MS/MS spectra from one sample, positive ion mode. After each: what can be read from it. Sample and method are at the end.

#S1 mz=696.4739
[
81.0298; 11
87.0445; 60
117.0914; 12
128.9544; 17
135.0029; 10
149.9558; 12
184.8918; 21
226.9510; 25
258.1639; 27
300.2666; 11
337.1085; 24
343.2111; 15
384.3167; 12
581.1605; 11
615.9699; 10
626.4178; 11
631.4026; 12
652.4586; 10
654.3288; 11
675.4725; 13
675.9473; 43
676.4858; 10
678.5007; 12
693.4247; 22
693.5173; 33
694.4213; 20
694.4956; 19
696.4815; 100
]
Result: Small ions: 117.0914 C6H13O2+, 87.0445 C4H7O2+. No confident formula. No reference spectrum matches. Eluted at 507 s.

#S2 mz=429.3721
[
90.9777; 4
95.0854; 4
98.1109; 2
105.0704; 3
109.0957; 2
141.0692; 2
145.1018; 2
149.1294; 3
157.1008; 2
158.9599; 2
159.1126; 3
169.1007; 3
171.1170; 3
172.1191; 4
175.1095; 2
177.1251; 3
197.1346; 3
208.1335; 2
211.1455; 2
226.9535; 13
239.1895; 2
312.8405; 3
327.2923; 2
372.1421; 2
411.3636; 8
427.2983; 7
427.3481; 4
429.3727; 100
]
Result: Ion formula probably C29H49O2+. Eluted at 510 s.

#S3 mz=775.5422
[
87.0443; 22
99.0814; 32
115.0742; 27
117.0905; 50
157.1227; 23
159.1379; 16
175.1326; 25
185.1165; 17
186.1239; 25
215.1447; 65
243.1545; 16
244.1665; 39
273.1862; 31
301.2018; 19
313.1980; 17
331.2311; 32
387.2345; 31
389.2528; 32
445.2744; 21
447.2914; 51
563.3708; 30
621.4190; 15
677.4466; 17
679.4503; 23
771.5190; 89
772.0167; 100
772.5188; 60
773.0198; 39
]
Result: Small ions: 159.1379 C9H19O2+, 157.1227 C9H17O2+, 87.0443 C4H7O2+. No confident formula. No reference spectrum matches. Eluted at 517 s.

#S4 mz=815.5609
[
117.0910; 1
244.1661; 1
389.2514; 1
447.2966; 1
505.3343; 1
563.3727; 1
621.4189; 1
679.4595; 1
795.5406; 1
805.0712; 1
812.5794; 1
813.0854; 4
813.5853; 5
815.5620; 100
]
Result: Ion formula probably C42H82NNaO10P+. The selected precursor is its M+1 isotope peak. Eluted at 526 s.

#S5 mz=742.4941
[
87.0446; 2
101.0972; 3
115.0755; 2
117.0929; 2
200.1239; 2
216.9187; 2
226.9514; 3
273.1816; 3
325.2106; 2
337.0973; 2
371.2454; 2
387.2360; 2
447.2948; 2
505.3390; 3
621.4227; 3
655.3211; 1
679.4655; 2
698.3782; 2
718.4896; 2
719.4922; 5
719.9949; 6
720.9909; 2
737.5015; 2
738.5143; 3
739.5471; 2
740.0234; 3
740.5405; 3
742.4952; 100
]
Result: Small ions: 115.0755 C6H11O2+, 87.0446 C4H7O2+. No confident formula. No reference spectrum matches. Eluted at 511 s.

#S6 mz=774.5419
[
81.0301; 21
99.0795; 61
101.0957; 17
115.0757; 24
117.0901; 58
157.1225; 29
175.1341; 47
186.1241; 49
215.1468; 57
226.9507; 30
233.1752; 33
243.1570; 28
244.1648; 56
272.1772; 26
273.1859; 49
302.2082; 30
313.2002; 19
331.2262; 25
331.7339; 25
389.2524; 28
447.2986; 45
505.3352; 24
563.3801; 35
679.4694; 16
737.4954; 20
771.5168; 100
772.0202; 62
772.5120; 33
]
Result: Small ions: 157.1225 C9H17O2+, 115.0757 C6H11O2+. No confident formula. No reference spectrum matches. Eluted at 516 s.

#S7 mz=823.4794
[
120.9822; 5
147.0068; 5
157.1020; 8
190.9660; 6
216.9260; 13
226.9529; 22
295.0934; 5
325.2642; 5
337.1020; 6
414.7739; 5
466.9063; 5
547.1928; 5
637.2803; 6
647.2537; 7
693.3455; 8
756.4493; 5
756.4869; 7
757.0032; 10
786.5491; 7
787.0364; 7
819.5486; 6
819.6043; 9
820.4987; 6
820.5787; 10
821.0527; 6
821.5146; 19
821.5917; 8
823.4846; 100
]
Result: Ion formula probably C42H72NaO14+. Eluted at 523 s.

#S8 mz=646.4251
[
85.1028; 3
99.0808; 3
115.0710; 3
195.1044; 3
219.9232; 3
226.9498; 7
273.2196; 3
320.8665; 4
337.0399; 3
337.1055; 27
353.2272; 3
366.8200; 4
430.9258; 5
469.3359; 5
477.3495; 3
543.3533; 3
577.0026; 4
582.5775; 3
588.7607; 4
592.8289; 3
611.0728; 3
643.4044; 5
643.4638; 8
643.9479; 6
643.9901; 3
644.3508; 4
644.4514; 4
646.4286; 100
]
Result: Small ions: 99.0808 C6H11O+. No confident formula. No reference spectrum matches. Eluted at 516 s.

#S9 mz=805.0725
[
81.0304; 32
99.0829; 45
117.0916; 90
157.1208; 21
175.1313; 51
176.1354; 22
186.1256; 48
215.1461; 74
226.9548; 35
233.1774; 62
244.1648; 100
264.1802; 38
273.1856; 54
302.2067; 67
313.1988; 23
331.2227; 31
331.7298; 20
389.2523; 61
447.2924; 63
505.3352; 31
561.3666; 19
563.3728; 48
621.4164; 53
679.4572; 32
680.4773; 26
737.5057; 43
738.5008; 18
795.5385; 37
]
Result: Small ions: 117.0916 C6H13O2+. No confident formula. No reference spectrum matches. Eluted at 524 s.

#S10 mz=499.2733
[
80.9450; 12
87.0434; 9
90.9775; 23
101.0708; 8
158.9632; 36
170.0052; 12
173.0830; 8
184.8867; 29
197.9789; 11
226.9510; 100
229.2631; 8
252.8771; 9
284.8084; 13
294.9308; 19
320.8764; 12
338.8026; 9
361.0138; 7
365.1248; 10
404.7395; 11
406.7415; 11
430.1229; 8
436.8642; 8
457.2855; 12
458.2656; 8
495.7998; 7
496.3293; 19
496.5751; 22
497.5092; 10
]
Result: Small ions: 101.0708 C4H9N2O+, 87.0434 C4H7O2+. No confident formula. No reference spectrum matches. Eluted at 529 s.

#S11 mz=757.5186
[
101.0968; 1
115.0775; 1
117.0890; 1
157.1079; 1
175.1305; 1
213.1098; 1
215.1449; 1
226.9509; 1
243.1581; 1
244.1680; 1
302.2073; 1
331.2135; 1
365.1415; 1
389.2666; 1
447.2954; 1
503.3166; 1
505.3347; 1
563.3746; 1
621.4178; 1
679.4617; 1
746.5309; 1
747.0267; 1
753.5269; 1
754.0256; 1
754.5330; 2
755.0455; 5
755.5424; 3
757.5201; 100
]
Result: Ion formula probably C41H75NO9P+. The selected precursor is its M+1 isotope peak. Eluted at 506 s.

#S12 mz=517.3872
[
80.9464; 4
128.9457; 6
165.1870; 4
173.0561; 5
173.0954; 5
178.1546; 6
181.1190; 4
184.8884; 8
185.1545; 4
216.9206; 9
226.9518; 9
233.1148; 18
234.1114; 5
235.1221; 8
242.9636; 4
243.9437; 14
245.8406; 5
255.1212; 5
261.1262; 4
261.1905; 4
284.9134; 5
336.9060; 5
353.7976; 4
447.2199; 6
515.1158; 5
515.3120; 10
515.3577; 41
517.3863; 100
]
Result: Ion formula probably C30H54NaO5+. This scan alone may not settle the call. Eluted at 526 s.

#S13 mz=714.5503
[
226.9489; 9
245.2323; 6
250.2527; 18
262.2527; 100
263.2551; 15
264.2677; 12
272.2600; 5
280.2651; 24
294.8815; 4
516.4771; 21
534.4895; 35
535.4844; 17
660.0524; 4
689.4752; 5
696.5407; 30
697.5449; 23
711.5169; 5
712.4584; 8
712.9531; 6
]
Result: Tentatively the lipid HexCer 34:2;O3 (C40H75NO9, [M+H]+). Eluted at 509 s.
Peak assignments: 250.2527 C17H32N+; 262.2527 C18H32N+; 264.2677 C18H34N+; 516.4771 C34H62NO2+; 534.4895 C34H64NO3+; 535.4844 C38H63O+; 696.5407 C40H74NO8+ loss of H2O; 697.5449 C40H75NO8+•

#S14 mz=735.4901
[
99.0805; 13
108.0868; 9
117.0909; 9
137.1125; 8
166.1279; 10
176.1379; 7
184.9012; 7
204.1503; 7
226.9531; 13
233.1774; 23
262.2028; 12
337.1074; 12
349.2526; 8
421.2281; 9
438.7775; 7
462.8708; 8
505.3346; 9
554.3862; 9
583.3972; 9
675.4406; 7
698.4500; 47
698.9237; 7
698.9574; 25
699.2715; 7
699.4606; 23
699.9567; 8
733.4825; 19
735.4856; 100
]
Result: Small ions: 117.0909 C6H13O2+, 99.0805 C6H11O+. No confident formula. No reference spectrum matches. Eluted at 505 s.

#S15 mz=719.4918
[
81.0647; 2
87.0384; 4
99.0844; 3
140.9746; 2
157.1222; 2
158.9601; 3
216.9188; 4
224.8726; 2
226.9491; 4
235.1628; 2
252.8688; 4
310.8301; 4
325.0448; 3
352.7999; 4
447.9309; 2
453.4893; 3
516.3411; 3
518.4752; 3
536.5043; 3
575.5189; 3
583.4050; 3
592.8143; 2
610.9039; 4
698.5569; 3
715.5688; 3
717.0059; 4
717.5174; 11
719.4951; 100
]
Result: Small ions: 157.1222 C9H17O2+. No confident formula. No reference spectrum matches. Eluted at 531 s.

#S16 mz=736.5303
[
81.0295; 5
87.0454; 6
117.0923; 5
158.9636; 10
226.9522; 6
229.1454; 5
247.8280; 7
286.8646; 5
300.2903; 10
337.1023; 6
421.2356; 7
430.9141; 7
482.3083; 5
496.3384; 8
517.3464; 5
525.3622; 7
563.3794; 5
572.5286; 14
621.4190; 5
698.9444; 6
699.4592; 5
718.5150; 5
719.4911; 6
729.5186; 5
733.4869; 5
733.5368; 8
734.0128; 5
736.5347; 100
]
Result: Ion formula probably C40H75NNaO9+. This ion alone may not settle the call. Eluted at 511 s.

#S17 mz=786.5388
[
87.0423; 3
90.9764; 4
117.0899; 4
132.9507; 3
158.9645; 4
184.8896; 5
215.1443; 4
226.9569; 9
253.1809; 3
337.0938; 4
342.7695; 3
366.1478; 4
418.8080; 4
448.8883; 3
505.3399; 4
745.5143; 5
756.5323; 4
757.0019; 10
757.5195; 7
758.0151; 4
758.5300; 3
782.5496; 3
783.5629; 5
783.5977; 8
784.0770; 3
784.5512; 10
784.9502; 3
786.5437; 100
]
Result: Ion formula probably C46H77NO7P+. This scan alone may not settle the call. Eluted at 508 s.

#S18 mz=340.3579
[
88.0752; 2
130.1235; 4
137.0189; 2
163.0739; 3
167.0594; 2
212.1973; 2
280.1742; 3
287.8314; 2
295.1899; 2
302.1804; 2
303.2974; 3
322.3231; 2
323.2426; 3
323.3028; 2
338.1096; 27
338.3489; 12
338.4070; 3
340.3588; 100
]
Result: Ion formula probably C22H46NO+. This scan alone may not settle the call. Eluted at 513 s.

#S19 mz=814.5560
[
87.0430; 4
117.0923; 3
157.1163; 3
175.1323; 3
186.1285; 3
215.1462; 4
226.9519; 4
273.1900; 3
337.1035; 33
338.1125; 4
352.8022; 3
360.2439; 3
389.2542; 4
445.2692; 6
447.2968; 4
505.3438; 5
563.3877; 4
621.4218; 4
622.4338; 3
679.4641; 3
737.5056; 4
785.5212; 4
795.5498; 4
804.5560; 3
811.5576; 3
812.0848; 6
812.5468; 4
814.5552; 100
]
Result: Tentatively the lipid PS 36:0 (C42H82NO10P, [M+Na]+). This scan alone may not settle the call. Eluted at 530 s.
Peak assignments: 87.0430 C4H7O2+; 175.1323 C9H19O3+; 186.1285 C13H16N+; 389.2542 C20H37O7+; 505.3438 C28H51NaO4P+; 621.4218 C34H63NaO6P+; 679.4641 C37H69NaO7P+; 737.5056 C40H75NaO8P+ loss of C2H7NO2; 814.5552 C42H82NNaO10P+ precursor

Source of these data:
Sample origin: Homo sapiens
Acquired on: maXis
Sample metadata: material: feces
Project: Danone fermentation study
Accession: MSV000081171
